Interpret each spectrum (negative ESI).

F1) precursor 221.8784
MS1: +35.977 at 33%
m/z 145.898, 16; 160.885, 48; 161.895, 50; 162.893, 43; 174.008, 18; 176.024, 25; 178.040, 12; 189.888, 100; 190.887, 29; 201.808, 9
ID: Reads as inorganic or metal-containing ion. Confidence 0.80. Elutes at 15.1 min. CE 21.5.

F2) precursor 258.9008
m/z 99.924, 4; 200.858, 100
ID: Reads as inorganic or metal-containing ion. This scan alone may not settle the call. Confidence 0.78. Elutes at 15.1 min. CE 21.5.

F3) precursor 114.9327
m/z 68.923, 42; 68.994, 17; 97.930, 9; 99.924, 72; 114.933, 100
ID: Reads as inorganic or metal-containing ion. Confidence 0.80. Elutes at 15.1 min. CE 21.5.

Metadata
Organism or sample type: Solanum lycopersicum
Instrument: Thermo Q Exactive Plus Orbitrap
Run details: material: roots; method: C30 reversed phase, negative mode; extract: isopropanol/chloroform/methanol lipid extraction; treatment: hypoxia (48 h waterlogging); strain: Moneymaker; chromatography: Reversed phase; Thermo Accucore C30 (150 x 2.1mm,2.6um)
Study: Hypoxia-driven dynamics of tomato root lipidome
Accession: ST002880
